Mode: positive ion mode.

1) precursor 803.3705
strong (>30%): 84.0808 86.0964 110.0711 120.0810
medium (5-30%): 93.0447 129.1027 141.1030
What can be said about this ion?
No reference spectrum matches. No confident formula. By mass alone: 120.0810 C8H10N+, 110.0711 C5H8N3+, 93.0447 C5H5N2+, 86.0964 C5H12N+, 84.0808 C5H10N+. Possible markers: 120.0810 (phenylalanine immonium), 110.0711 (histidine immonium), 86.0964 (leucine or isoleucine immonium). Observed at 982 s. CE 50.

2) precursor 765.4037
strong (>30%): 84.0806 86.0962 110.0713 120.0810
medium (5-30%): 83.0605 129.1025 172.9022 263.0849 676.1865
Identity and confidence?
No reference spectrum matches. No confident formula. By mass alone: 129.1025 C6H13N2O+, 120.0810 C8H10N+, 110.0713 C5H8N3+, 86.0962 C5H12N+, 84.0806 C5H10N+, 83.0605 C4H7N2+. Possible markers: 120.0810 (phenylalanine immonium), 110.0713 (histidine immonium), 86.0962 (leucine or isoleucine immonium). The spectrum may be mixed. Observed at 985 s. CE 50.

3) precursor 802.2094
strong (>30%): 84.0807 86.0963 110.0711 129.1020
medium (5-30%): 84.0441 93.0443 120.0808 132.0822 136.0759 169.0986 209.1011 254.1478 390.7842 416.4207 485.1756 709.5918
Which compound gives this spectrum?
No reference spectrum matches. No confident formula. By mass alone: 136.0759 C8H10NO+, 129.1020 C6H13N2O+, 120.0808 C8H10N+, 110.0711 C5H8N3+, 93.0443 C5H5N2+, 86.0963 C5H12N+, 84.0807 C5H10N+, 84.0441 C4H6NO+. Possible markers: 120.0808 (phenylalanine immonium), 110.0711 (histidine immonium), 86.0963 (leucine or isoleucine immonium). Observed at 992 s. CE 50.

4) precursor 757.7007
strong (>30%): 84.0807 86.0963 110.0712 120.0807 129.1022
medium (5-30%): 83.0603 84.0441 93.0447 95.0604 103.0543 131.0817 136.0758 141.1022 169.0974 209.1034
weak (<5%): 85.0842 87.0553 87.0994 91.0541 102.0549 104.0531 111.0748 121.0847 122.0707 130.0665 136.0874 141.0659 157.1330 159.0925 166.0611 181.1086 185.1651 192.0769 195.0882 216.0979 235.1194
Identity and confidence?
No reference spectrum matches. No confident formula. By mass alone: 169.0974 C8H13N2O2+, 141.1022 C7H13N2O+, 136.0758 C8H10NO+, 131.0817 C5H11N2O2+, 129.1022 C6H13N2O+, 120.0807 C8H10N+, 110.0712 C5H8N3+, 103.0543 C8H7+, 95.0604 C5H7N2+, 93.0447 C5H5N2+, 86.0963 C5H12N+, 84.0807 C5H10N+, 84.0441 C4H6NO+, 83.0603 C4H7N2+. Possible markers: 120.0807 (phenylalanine immonium), 110.0712 (histidine immonium), 86.0963 (leucine or isoleucine immonium). The spectrum may be mixed. Observed at 999 s. CE 50.

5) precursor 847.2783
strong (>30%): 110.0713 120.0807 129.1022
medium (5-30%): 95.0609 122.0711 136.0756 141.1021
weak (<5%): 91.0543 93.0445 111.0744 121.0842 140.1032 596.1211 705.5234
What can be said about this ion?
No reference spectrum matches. No confident formula. By mass alone: 141.1021 C7H13N2O+, 136.0756 C8H10NO+, 129.1022 C6H13N2O+, 122.0711 C6H8N3+, 120.0807 C8H10N+, 110.0713 C5H8N3+. Possible markers: 120.0807 (phenylalanine immonium), 110.0713 (histidine immonium). Observed at 1001 s. CE 50.

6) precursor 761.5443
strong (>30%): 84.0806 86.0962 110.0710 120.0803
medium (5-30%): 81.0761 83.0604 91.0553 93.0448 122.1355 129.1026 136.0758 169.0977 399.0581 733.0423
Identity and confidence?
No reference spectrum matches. No confident formula. By mass alone: 136.0758 C8H10NO+, 129.1026 C6H13N2O+, 120.0803 C8H10N+, 110.0710 C5H8N3+, 93.0448 C5H5N2+, 86.0962 C5H12N+, 84.0806 C5H10N+, 83.0604 C4H7N2+. Possible markers: 120.0803 (phenylalanine immonium), 110.0710 (histidine immonium), 86.0962 (leucine or isoleucine immonium). The spectrum may be mixed. Observed at 1003 s. CE 50.

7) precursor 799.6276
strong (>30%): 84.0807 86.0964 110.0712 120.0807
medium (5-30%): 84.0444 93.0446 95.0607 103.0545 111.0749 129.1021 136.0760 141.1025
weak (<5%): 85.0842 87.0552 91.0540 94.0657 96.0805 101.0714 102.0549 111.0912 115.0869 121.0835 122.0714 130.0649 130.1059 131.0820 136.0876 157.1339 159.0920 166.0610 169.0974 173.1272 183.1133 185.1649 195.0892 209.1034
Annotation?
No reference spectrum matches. No confident formula. By mass alone: 141.1025 C7H13N2O+, 136.0760 C8H10NO+, 129.1021 C6H13N2O+, 120.0807 C8H10N+, 110.0712 C5H8N3+, 103.0545 C8H7+, 95.0607 C5H7N2+, 93.0446 C5H5N2+, 86.0964 C5H12N+, 84.0807 C5H10N+, 84.0444 C4H6NO+. Possible markers: 120.0807 (phenylalanine immonium), 110.0712 (histidine immonium), 86.0964 (leucine or isoleucine immonium). The spectrum may be mixed. Observed at 1004 s. CE 50.

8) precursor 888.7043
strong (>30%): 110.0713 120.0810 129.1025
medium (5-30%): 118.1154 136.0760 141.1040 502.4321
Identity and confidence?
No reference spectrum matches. No confident formula. By mass alone: 136.0760 C8H10NO+, 129.1025 C6H13N2O+, 120.0810 C8H10N+, 110.0713 C5H8N3+. Possible markers: 120.0810 (phenylalanine immonium), 110.0713 (histidine immonium). The spectrum may be mixed. Observed at 1005 s. CE 50.

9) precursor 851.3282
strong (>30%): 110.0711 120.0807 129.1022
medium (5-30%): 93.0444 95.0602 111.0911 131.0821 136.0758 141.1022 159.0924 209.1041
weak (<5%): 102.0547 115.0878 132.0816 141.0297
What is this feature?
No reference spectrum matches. No confident formula. By mass alone: 141.1022 C7H13N2O+, 136.0758 C8H10NO+, 129.1022 C6H13N2O+, 120.0807 C8H10N+, 110.0711 C5H8N3+, 95.0602 C5H7N2+, 93.0444 C5H5N2+. Possible markers: 120.0807 (phenylalanine immonium), 110.0711 (histidine immonium). The spectrum may be mixed. Observed at 1006 s. CE 50.

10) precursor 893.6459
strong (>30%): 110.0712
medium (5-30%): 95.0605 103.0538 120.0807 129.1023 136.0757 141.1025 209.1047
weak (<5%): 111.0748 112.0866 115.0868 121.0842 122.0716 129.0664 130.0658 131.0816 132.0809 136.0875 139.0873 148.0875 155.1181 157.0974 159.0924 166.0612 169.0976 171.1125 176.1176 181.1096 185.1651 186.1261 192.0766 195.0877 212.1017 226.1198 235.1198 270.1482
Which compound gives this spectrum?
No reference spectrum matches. No confident formula. By mass alone: 141.1025 C7H13N2O+, 136.0757 C8H10NO+, 129.1023 C6H13N2O+, 120.0807 C8H10N+, 110.0712 C5H8N3+, 103.0538 C8H7+, 95.0605 C5H7N2+. Possible markers: 120.0807 (phenylalanine immonium), 110.0712 (histidine immonium). The spectrum may be mixed. Observed at 1006 s. CE 50.

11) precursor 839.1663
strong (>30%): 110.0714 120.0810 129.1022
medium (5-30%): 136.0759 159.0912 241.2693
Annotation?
Tentative composition C25H43N7O17P3S+. What was isolated is the M+1 isotope of that ion. (p = 0.83) The spectrum may be mixed. Observed at 1024 s. CE 50.

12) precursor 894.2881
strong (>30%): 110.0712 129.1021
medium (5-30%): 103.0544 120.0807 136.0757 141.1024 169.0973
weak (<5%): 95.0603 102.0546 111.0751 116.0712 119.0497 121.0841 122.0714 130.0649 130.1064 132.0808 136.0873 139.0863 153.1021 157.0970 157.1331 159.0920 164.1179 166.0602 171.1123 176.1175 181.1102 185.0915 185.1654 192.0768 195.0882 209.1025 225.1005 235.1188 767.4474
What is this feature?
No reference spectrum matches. No confident formula. By mass alone: 169.0973 C8H13N2O2+, 141.1024 C7H13N2O+, 136.0757 C8H10NO+, 129.1021 C6H13N2O+, 120.0807 C8H10N+, 110.0712 C5H8N3+, 103.0544 C8H7+. Possible markers: 120.0807 (phenylalanine immonium), 110.0712 (histidine immonium). The spectrum may be mixed. Observed at 1027 s. CE 50.

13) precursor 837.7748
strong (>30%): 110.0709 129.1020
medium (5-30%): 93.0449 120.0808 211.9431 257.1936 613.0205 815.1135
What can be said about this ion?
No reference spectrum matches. No confident formula. By mass alone: 129.1020 C6H13N2O+, 120.0808 C8H10N+, 110.0709 C5H8N3+, 93.0449 C5H5N2+. Possible markers: 120.0808 (phenylalanine immonium), 110.0709 (histidine immonium). The spectrum may be mixed. Observed at 1029 s. CE 50.

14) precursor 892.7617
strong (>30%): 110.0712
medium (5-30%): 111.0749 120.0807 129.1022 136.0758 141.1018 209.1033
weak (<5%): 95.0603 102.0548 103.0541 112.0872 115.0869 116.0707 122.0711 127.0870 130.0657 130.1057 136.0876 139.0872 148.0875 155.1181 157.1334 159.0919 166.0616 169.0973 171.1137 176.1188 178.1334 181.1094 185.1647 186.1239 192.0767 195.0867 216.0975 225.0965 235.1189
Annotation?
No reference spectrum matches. No confident formula. By mass alone: 141.1018 C7H13N2O+, 136.0758 C8H10NO+, 129.1022 C6H13N2O+, 120.0807 C8H10N+, 110.0712 C5H8N3+. Possible markers: 120.0807 (phenylalanine immonium), 110.0712 (histidine immonium). The spectrum may be mixed. Observed at 1030 s. CE 50.

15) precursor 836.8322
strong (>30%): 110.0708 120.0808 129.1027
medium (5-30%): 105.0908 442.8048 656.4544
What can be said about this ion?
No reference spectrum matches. No confident formula. By mass alone: 120.0808 C8H10N+, 110.0708 C5H8N3+, 105.0908 C5H13O2+. Possible markers: 120.0808 (phenylalanine immonium), 110.0708 (histidine immonium). The spectrum may be mixed. Observed at 1031 s. CE 50.

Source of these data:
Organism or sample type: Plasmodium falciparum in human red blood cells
Acquired on: Thermo Orbitrap Exploris 240
Run details: time: 8 h; health: infected; material: red blood cells; strain: PfD7-GFP; treatment: vehicle (DMSO); chromatography: HILIC; Atlantis Premier BEH Z-HILIC (100 x 2.1mm, 1.7um)
Title: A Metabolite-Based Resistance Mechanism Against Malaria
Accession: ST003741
